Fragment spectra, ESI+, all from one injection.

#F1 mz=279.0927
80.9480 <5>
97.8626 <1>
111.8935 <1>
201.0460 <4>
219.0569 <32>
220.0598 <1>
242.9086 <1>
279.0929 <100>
Best ion formula, uncertain: C18H16OP+. tR 287 s.

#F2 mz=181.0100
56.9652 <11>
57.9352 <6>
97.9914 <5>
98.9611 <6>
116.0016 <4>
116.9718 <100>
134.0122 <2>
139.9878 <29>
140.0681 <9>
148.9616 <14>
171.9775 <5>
Likely inorganic or metal-containing ion. tR 296 s.

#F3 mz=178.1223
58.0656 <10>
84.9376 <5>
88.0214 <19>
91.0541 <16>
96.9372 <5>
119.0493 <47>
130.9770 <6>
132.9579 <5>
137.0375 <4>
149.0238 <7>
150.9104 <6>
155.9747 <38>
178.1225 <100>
The ion is C11H16NO+. tR 301 s.

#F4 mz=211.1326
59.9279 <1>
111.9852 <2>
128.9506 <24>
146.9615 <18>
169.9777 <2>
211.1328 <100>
Best ion formula, uncertain: C12H19O3+. This scan alone may not settle the call. tR 314 s.

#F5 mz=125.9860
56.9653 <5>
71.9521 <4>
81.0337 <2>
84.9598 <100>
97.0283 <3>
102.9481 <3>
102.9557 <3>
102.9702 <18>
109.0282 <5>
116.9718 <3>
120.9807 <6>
Probably not a sample metabolite as such: calcium adduct ion, CaC3H4NO2+. tR 338 s.

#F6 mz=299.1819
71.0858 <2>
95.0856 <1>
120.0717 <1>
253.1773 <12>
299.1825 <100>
Best ion formula, uncertain: C14H28NaO5+. Another ion of the same compound would help confirm this. tR 341 s.
Peak assignments: m/z 299.1825 C14H28NaO5+ (precursor); m/z 253.1773 C13H26NaO3+; m/z 95.0856 C7H11+; m/z 71.0858 C5H11+

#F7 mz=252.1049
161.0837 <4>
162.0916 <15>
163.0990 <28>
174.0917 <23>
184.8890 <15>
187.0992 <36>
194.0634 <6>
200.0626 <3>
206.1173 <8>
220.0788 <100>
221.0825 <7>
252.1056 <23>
Best ion formula, uncertain: C13H18NO2S+. tR 347 s.
Peak assignments: m/z 252.1056 C13H18NO2S+ (precursor); m/z 220.0788 C12H14NOS+; m/z 206.1173 C12H16NO2+; m/z 194.0634 C10H12NOS+; m/z 187.0992 C12H13NO+•; m/z 174.0917 C11H12NO+; m/z 163.0990 C10H13NO+•; m/z 162.0916 C10H12NO+

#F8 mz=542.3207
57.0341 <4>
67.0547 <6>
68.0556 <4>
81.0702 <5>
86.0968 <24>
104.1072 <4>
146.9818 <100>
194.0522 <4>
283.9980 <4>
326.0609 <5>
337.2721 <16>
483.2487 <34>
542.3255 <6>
Ion C26H50NNaO7P+, likely [M+Na]+ of C26H50NO7P; structure open. Likely class: Glycerophospholipids. tR 356 s.
Peak assignments: m/z 542.3255 C26H50NNaO7P+ (precursor); m/z 483.2487 C23H41NaO7P+; m/z 146.9818 C2H5NaO4P+; m/z 104.1072 C5H14NO+; m/z 86.0968 C5H12N+; m/z 81.0702 C6H9+; m/z 67.0547 C5H7+

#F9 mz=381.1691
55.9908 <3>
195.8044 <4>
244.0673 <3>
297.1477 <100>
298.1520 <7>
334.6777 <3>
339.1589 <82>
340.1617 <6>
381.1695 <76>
Best ion formula, uncertain: C23H25O5+. tR 372 s.
Peak assignments: m/z 381.1695 C23H25O5+ (precursor); m/z 339.1589 C21H23O4+; m/z 297.1477 C19H21O3+
Candidates for C23H24O5 [M+H]+, with the chance of each: CCC1=C(c2ccc(OC(C)=O)cc2)C(C)(C)Oc2cc(OC(C)=O)ccc21: 14%; CC(=O)Oc1c(OC(C)=O)c2c(C)coc2c2ccc3c(c12)CCCC3(C)C: 11%; [4-(7-acetyloxy-2-butyl-2H-chromen-3-yl)phenyl] acetate, CCCCC1Oc2cc(OC(C)=O)ccc2C=C1c1ccc(OC(C)=O)cc1: 5%; something else: 70%

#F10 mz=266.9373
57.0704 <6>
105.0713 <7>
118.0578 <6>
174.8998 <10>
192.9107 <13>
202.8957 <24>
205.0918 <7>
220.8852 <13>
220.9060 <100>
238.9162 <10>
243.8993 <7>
Likely inorganic or metal-containing ion. tR 376 s.

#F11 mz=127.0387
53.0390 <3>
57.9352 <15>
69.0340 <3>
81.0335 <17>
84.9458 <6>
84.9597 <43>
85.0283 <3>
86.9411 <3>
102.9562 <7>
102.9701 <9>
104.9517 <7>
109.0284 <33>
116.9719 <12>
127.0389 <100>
The ion is C6H7O3+. tR 430 s.

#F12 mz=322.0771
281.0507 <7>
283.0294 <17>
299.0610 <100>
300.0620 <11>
Likely siloxane background ion. tR 454 s.

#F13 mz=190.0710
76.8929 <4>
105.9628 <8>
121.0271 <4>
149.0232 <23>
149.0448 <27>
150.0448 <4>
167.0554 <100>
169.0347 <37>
Likely siloxane background ion. tR 456 s.

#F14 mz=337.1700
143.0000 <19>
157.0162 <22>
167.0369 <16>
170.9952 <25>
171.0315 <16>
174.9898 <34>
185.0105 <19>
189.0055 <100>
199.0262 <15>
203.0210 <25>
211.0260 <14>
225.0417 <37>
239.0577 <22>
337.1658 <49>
Probably not a sample metabolite as such: nickel adduct ion, NiC15H35O2S+. tR 474 s.

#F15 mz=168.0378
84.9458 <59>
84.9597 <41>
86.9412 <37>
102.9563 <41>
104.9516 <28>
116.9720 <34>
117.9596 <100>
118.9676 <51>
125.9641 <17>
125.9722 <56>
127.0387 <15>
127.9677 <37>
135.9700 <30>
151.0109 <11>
Likely inorganic or metal-containing ion. tR 498 s.

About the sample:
Instrument: Q Exactive
Study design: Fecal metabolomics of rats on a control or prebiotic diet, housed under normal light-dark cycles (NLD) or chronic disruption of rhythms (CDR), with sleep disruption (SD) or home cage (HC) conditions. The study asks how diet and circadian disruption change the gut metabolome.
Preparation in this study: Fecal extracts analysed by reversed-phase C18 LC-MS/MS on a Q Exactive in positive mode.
Run type: medium control
Title: ONR Primary - Rat - fecal
Keywords: ONR, Stool, metabolomics, sleep, GNPS
